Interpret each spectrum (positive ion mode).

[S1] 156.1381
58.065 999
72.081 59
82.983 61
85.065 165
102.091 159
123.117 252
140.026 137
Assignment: [M+H]+ of C9H17NO; best candidate, uncertain: Triacetonamine, CC1(C)CC(=O)CC(C)(C)N1. Confidence 0.64. Retention time: 612 s.
Chance of each structure for C9H17NO [M+H]+: Triacetonamine, CC1(C)CC(=O)CC(C)(C)N1: 64%; other: 36%
Peak formulas, by exact mass: 58.065 = C3H8N+ (loss of C6H10O); 72.081 = C4H10N+ (loss of C5H8O); 85.065 = C5H9O+ (loss of C4H9N); 102.091 = C5H12NO+ (loss of C4H6)

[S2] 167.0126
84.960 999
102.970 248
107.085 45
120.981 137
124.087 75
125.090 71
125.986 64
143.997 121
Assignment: Likely inorganic or metal-containing ion. Confidence 0.80. Retention time: 612 s.

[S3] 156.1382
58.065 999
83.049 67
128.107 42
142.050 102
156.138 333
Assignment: Likely Triacetonamine, CC1(C)CC(=O)CC(C)(C)N1 (C9H17NO, [M+H]+). Confidence 0.80. Retention time: 614 s.
Chance of each structure for C9H17NO [M+H]+: Triacetonamine, CC1(C)CC(=O)CC(C)(C)N1: 80%; other: 20%
Peak formulas, by exact mass: 58.065 = C3H8N+ (loss of C6H10O); 83.049 = C5H7O+ (loss of C4H11N); 128.107 = C7H14NO+ (loss of C2H4); 156.138 = C9H18NO+ (precursor)

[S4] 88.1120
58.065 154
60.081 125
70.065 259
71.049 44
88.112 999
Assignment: Likely formula C5H13N ([M+H]+, ion C5H14N+). Retention time: 614 s.

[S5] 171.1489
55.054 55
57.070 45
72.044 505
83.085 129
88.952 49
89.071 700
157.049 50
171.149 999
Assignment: Likely formula C9H18N2O ([M+H]+, ion C9H19N2O+). Confidence 0.88. Retention time: 621 s.
Chance of each structure for C9H18N2O [M+H]+: 3-Cyclohexyl-1,1-dimethylurea, CN(C)C(=O)NC1CCCCC1: 27%; other: 73%
Peak formulas, by exact mass: 55.054 = C4H7+ (loss of C5H12N2O); 57.070 = C4H9+ (loss of C5H10N2O); 72.044 = C3H6NO+ (loss of C6H13N); 83.085 = C6H11+ (loss of C3H8N2O); 89.071 = C3H9N2O+ (loss of C6H10); 171.149 = C9H19N2O+ (precursor)

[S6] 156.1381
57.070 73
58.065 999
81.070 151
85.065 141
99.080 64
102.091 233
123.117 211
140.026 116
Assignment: [M+H]+ of C9H17NO; best candidate, uncertain: Triacetonamine, CC1(C)CC(=O)CC(C)(C)N1. Confidence 0.65. Retention time: 623 s.
Chance of each structure for C9H17NO [M+H]+: Triacetonamine, CC1(C)CC(=O)CC(C)(C)N1: 65%; other: 35%
Peak formulas, by exact mass: 57.070 = C4H9+ (loss of C5H9NO); 58.065 = C3H8N+ (loss of C6H10O); 81.070 = C6H9+ (loss of C3H9NO); 85.065 = C5H9O+ (loss of C4H9N); 99.080 = C6H11O+ (loss of C3H7N); 102.091 = C5H12NO+ (loss of C4H6)

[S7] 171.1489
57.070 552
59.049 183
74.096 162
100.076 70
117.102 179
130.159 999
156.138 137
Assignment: Likely formula C9H18N2O ([M+H]+, ion C9H19N2O+). Retention time: 624 s.

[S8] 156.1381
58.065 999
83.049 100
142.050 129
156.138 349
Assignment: Likely Triacetonamine, CC1(C)CC(=O)CC(C)(C)N1 (C9H17NO, [M+H]+). Confidence 0.80. Retention time: 625 s.
Chance of each structure for C9H17NO [M+H]+: Triacetonamine, CC1(C)CC(=O)CC(C)(C)N1: 80%; other: 20%
Peak formulas, by exact mass: 58.065 = C3H8N+ (loss of C6H10O); 83.049 = C5H7O+ (loss of C4H11N); 156.138 = C9H18NO+ (precursor)

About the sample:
Organism or sample type: Komagataella phaffii
MS platform: Q Exactive HF
Method: reverse phase, positive mode, DDA, Q Exactive HF
Dataset: Komagataella phaffii metabolites RP ACN
